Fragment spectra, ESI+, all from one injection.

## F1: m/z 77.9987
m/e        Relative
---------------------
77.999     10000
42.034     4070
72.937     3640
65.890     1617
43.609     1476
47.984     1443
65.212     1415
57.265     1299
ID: Reads as inorganic or metal-containing ion. Confidence 0.65. RT 0.0 min. Collision energy 30.

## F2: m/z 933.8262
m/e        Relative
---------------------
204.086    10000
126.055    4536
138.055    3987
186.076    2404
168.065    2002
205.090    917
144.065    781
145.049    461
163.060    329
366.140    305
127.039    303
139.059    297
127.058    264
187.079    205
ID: Low-mass fragments fit 168.065 C8H10NO3+, 144.065 C6H10NO3+, 138.055 C7H8NO2+, 126.055 C6H8NO2+. Formula: undetermined. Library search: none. The spectrum may be mixed. RT 0.4 min. Collision energy 30.

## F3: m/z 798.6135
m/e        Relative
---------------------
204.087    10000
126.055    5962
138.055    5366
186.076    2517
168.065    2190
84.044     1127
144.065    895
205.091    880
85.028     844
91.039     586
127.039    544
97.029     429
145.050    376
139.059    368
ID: Low-mass fragments fit 168.065 C8H10NO3+, 144.065 C6H10NO3+, 138.055 C7H8NO2+, 127.039 C6H7O3+, 126.055 C6H8NO2+, 91.039 C3H7O3+, 85.028 C4H5O2+, 84.044 C4H6NO+. Formula: undetermined. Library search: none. The spectrum may be mixed. RT 0.4 min. Collision energy 30.

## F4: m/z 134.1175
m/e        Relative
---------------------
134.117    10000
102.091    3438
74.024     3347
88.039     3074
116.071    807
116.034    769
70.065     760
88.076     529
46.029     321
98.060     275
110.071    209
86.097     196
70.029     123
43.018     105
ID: Tentative composition C6H16NO2+. The spectrum may be mixed. RT 0.7 min. Collision energy 30.

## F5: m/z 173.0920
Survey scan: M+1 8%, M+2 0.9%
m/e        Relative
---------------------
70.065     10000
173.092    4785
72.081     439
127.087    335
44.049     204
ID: Tentatively H-pro-gly-oh, O=C(O)CNC(=O)C1CCCN1 or a related isomer (C7H12N2O3, [M+H]+). Confidence 0.62. RT 0.7 min. Collision energy 30.
Assigned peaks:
173.092 = C7H13N2O3+ (precursor)
72.081 = C4H10N+
70.065 = C4H8N+
Candidates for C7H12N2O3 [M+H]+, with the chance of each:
H-pro-gly-oh, O=C(O)CNC(=O)C1CCCN1, p=62%
something else, p=38%

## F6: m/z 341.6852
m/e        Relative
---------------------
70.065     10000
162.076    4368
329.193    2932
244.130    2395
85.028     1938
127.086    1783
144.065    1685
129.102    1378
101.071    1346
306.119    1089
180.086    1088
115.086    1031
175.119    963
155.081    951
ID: Low-mass fragments fit 129.102 C6H13N2O+, 127.086 C6H11N2O+, 115.086 C5H11N2O+, 101.071 C4H9N2O+, 85.028 C4H5O2+, 70.065 C4H8N+. Often a marker: 70.065 (proline immonium); isomers are possible. Formula: undetermined. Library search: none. The spectrum may be mixed. RT 0.7 min. Collision energy 30.

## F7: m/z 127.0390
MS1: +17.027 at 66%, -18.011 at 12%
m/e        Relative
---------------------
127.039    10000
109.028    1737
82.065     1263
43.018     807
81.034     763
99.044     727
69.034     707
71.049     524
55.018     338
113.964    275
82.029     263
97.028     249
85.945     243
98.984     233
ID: Precursor loses H2O to 109.028, CO to 99.044, CH2O to 97.028, CH2O2 to 81.034. Low-mass fragments fit 109.028 C6H5O2+, 99.044 C5H7O2+, 97.028 C5H5O2+, 82.029 C4H4NO+, 81.034 C5H5O+, 71.049 C4H7O+, 69.034 C4H5O+, 55.018 C3H3O+, 43.018 C2H3O+. Formula: undetermined. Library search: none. RT 0.9 min. Collision energy 30.

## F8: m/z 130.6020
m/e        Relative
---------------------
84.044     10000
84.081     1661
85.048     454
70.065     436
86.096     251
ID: Formula: undetermined. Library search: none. The spectrum may be mixed. RT 0.9 min. Collision energy 30.

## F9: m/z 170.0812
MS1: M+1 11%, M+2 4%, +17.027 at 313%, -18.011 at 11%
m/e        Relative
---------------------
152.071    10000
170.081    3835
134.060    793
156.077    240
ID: Likely pyridoxine, Cc1ncc(CO)c(CO)c1O (C8H11NO3, [M+H]+). Likely class: Pyridines and derivatives. Confidence 0.79. RT 1.0 min. Collision energy 30.
Assigned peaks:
170.081 = C8H12NO3+ (precursor)
152.071 = C8H10NO2+ loss of H2O
134.060 = C8H8NO+ loss of 2 H2O
Candidates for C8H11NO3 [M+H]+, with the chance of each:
pyridoxine, Cc1ncc(CO)c(CO)c1O, p=79%
something else, p=21%

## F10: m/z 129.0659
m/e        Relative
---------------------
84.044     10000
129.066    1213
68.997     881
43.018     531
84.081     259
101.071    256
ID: Likely Glutamine, NC(=O)CCC(N)C(=O)O (C5H10N2O3, [M+H-H2O]+). Likely class: Carboxylic acids and derivatives. Confidence 0.82. The spectrum may be mixed. RT 1.0 min. Collision energy 30.
Assigned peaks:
129.066 = C5H9N2O2+ (precursor)
84.044 = C4H6NO+ loss of CH3NO
68.997 = C3HO2+ loss of C2H8N2
43.018 = C2H3O+ loss of C3H6N2O
Candidates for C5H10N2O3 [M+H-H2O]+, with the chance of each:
Glutamine, NC(=O)CCC(N)C(=O)O, p=82%
something else, p=18%

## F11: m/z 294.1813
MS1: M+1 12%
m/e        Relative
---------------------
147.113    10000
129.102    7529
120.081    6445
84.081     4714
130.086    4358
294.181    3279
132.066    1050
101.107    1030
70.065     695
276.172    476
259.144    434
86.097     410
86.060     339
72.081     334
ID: [M+H]+ of C15H23N3O3; probably phenylalanyllysine, NCCCCC(NC(=O)C(N)Cc1ccccc1)C(=O)O or a near isomer. Likely class: Carboxylic acids and derivatives. Confidence 0.73. RT 1.0 min. Collision energy 30.
Assigned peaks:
294.181 = C15H24N3O3+ (precursor)
259.144 = C15H19N2O2+ loss of H2O + NH3
147.113 = C6H15N2O2+
132.066 = C5H10NO3+
130.086 = C6H12NO2+
129.102 = C6H13N2O+
120.081 = C8H10N+
101.107 = C5H13N2+
86.097 = C5H12N+
84.081 = C5H10N+
70.065 = C4H8N+
Candidates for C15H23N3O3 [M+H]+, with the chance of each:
phenylalanyllysine, NCCCCC(NC(=O)C(N)Cc1ccccc1)C(=O)O, p=73%
something else, p=27%

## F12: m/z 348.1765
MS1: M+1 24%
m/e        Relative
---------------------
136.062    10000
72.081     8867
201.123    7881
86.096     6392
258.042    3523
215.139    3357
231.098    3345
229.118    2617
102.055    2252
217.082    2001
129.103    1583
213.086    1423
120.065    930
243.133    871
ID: Likely formula C14H25N3O7 ([M+H]+, ion C14H26N3O7+). Likely class: Polypeptides. Confidence 0.97. RT 1.2 min. Collision energy 30.
Assigned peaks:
243.133 = C11H19N2O4+
231.098 = C9H15N2O5+
229.118 = C10H17N2O4+
217.082 = C8H13N2O5+
215.139 = C10H19N2O3+
213.086 = C9H13N2O4+
201.123 = C9H17N2O3+
129.103 = C6H13N2O+
120.065 = C4H10NO3+
102.055 = C4H8NO2+
86.096 = C5H12N+
72.081 = C4H10N+

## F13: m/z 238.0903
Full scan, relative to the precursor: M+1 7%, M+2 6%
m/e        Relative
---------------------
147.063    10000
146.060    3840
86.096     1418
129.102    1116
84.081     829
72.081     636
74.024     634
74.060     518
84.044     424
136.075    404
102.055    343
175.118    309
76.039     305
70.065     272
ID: Ion formula C11H13N2O4+; adduct and structure open. The selected precursor is its M+1 isotope peak. RT 1.3 min. Collision energy 30.

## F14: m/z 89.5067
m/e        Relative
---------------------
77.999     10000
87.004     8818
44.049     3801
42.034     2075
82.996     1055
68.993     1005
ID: Formula: undetermined. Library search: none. RT 1.3 min. Collision energy 30.

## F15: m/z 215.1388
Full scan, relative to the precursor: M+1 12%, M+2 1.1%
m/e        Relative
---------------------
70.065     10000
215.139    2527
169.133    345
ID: [M+H]+ of C10H18N2O3; probably H-Pro-Val-OH, CC(C)C(NC(=O)C1CCCN1)C(=O)O or a near isomer. Likely class: Carboxylic acids and derivatives. Confidence 0.78. RT 1.3 min. Collision energy 30.
Assigned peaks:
215.139 = C10H19N2O3+ (precursor)
70.065 = C4H8N+
Candidates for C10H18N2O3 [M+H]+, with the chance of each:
H-Pro-Val-OH, CC(C)C(NC(=O)C1CCCN1)C(=O)O, p=78%
something else, p=22%

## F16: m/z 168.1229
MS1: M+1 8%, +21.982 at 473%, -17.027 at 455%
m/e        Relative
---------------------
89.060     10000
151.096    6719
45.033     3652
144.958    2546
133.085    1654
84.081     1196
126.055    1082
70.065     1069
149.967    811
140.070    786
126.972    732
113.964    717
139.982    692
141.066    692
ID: Likely Triethylene glycol, OCCOCCOCCO (C6H14O4, [M+NH4]+). Likely class: Organooxygen compounds. Confidence 0.75. RT 1.3 min. Collision energy 30.
Assigned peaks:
151.096 = C6H15O4+ loss of NH3
133.085 = C6H13O3+ loss of H2O + NH3
89.060 = C4H9O2+ (*CCOCCO)
45.033 = C2H5O+
Candidates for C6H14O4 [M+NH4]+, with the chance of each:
Triethylene glycol, OCCOCCOCCO, p=75%
something else, p=25%

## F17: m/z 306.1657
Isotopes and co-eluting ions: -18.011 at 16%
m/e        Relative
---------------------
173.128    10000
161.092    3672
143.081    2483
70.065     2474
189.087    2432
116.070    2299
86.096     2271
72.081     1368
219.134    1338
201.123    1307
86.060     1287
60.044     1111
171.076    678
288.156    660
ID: Tentatively Ser-Thr-Val, CC(C)C(NC(=O)C(NC(=O)C(N)CO)C(C)O)C(=O)O or a related isomer (C12H23N3O6, [M+H]+). Confidence 0.52. RT 1.3 min. Collision energy 30.
Assigned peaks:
288.156 = C12H22N3O5+ loss of H2O
219.134 = C9H19N2O4+ loss of C3H5NO2
201.123 = C9H17N2O3+
189.087 = C7H13N2O4+
173.128 = C8H17N2O2+
171.076 = C7H11N2O3+
161.092 = C6H13N2O3+
143.081 = C6H11N2O2+
116.070 = C5H10NO2+
86.096 = C5H12N+
86.060 = C4H8NO+
72.081 = C4H10N+
70.065 = C4H8N+
60.044 = C2H6NO+
Candidates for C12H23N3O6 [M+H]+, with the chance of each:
Ser-Thr-Val, CC(C)C(NC(=O)C(NC(=O)C(N)CO)C(C)O)C(=O)O, p=36%
something else, p=64%

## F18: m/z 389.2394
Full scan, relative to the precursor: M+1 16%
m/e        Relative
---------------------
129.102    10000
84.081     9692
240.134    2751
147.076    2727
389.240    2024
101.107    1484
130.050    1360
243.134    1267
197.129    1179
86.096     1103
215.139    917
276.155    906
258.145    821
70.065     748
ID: Likely formula C17H32N4O6 ([M+H]+, ion C17H33N4O6+). Confidence 0.99. RT 1.4 min. Collision energy 30.
Assigned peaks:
389.240 = C17H33N4O6+ (precursor)
276.155 = C11H22N3O5+
258.145 = C11H20N3O4+
243.134 = C11H19N2O4+
240.134 = C11H18N3O3+
215.139 = C10H19N2O3+
197.129 = C10H17N2O2+
147.076 = C5H11N2O3+
130.050 = C5H8NO3+
129.102 = C6H13N2O+
101.107 = C5H13N2+
86.096 = C5H12N+
84.081 = C5H10N+
70.065 = C4H8N+
Candidates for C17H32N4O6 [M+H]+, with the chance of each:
Lys-Glu-Ile, CCC(C)C(NC(=O)C(CCC(=O)O)NC(=O)C(N)CCCCN)C(=O)O, p=8%
Lys-Glu-Leu, CC(C)CC(NC(=O)C(CCC(=O)O)NC(=O)C(N)CCCCN)C(=O)O, p=8%
something else, p=84%

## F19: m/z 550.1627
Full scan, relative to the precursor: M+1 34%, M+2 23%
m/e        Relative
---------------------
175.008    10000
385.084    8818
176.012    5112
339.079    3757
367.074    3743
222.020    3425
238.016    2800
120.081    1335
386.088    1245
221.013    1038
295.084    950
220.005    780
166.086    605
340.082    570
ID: Low-mass fragments fit 166.086 C9H12NO2+, 120.081 C8H10N+. Formula: undetermined. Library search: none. RT 2.0 min. Collision energy 30.

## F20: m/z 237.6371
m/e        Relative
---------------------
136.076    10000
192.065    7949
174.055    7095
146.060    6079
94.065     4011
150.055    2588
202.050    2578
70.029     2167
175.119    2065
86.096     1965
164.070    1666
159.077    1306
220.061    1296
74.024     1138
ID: Formula: undetermined. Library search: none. The spectrum may be mixed. RT 2.2 min. Collision energy 30.

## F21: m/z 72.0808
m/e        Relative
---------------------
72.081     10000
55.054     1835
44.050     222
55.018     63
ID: Ion formula C4H10N+; adduct and structure open. May be an in-source fragment. Confidence 1.00. RT 2.2 min. Collision energy 30.
Assigned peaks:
72.081 = C4H10N+ (precursor)
55.054 = C4H7+ loss of NH3
44.050 = C2H6N+ loss of C2H4

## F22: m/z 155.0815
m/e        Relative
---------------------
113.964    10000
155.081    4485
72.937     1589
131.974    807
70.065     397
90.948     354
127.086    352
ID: Tentative composition C7H11N2O2+. This ion alone may not settle the call. Some main peaks are unassigned, so the spectrum may be mixed. The spectrum may be mixed. RT 2.3 min. Collision energy 30.

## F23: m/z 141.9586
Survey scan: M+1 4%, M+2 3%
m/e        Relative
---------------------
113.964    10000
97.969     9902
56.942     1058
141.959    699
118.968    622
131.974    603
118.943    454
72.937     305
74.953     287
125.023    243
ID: Reads as inorganic or metal-containing ion. Confidence 0.80. RT 2.3 min. Collision energy 30.

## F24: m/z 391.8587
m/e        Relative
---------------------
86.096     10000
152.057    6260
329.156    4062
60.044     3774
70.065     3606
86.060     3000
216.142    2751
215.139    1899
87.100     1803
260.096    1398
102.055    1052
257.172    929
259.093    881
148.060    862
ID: Low-mass fragments fit 148.060 C5H10NO4+, 102.055 C4H8NO2+, 86.096 C5H12N+, 86.060 C4H8NO+, 70.065 C4H8N+, 60.044 C2H6NO+. Often a marker: 86.096 (leucine or isoleucine immonium), 70.065 (proline immonium); isomers are possible. Formula: undetermined. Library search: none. The spectrum may be mixed. RT 2.3 min. Collision energy 30.

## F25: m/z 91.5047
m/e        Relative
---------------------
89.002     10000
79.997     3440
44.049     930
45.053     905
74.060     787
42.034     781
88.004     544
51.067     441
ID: Formula: undetermined. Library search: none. RT 2.3 min. Collision energy 30.

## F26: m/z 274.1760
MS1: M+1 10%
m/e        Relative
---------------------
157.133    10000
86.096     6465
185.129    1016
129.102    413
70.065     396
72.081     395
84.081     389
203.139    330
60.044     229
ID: Likely formula C12H23N3O4 ([M+H]+, ion C12H24N3O4+). Likely class: Polypeptides. Confidence 0.98. RT 2.4 min. Collision energy 30.
Assigned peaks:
185.129 = C9H17N2O2+ loss of C3H7NO2
157.133 = C8H17N2O+
129.102 = C6H13N2O+
86.096 = C5H12N+
Candidates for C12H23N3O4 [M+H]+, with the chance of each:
Ile-Ala-Ala, CCC(C)C(N)C(=O)NC(C)C(=O)NC(C)C(=O)O, p=13%
Leu-Ala-Ala, CC(C)CC(N)C(=O)NC(C)C(=O)NC(C)C(=O)O, p=7%
Ala-Ile-Ala, CCC(C)C(NC(=O)C(C)N)C(=O)NC(C)C(=O)O, p=5%
Ala-Leu-Ala, CC(C)CC(NC(=O)C(C)N)C(=O)NC(C)C(=O)O, p=3%
something else, p=72%

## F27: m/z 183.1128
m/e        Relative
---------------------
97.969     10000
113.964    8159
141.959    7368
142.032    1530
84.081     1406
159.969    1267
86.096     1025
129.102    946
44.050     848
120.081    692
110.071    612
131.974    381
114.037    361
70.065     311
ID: Tentative composition C9H15N2O2+. The call may need more than this one scan. Some main peaks are unassigned, so the spectrum may be mixed. The spectrum may be mixed. RT 2.5 min. Collision energy 30.

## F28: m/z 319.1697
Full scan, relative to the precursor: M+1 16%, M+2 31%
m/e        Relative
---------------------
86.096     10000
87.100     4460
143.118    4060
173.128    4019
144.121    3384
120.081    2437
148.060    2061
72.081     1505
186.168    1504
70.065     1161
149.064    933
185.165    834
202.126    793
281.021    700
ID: Likely formula C13H23N3O6 ([M+H]+, ion C13H24N3O6+). The selected precursor is its M+1 isotope peak. Confidence 0.83. RT 2.5 min. Collision energy 30.

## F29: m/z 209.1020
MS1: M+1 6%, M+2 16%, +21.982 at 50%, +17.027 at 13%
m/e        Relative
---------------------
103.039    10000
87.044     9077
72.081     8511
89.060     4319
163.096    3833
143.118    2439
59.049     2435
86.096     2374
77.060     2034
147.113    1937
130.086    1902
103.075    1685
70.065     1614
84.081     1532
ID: Precursor loses CH2O2 to 163.096, C5H8O4 to 77.060. Low-mass fragments fit 163.096 C7H15O4+, 130.086 C6H12NO2+, 103.075 C5H11O2+, 103.039 C4H7O3+, 89.060 C4H9O2+, 87.044 C4H7O2+, 86.096 C5H12N+, 84.081 C5H10N+, 77.060 C3H9O2+, 72.081 C4H10N+, 70.065 C4H8N+, 59.049 C3H7O+. Often a marker: 89.060 (polyethylene glycol unit), 86.096 (leucine or isoleucine immonium), 84.081 (lysine or pipecolate immonium); isomers are possible. Formula: undetermined. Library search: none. RT 2.7 min. Collision energy 30.

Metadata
Species: Lacticaseibacillus casei
Instrument: Thermo Orbitrap Exploris 120
Sample: material: bacterial cells; time: 2 hours; genotype: evolved strain; dose: 1.5 mM; medium: MRS; treatment: hydrogen peroxide oxidative stress; method: positive ion mode, reversed phase
Project: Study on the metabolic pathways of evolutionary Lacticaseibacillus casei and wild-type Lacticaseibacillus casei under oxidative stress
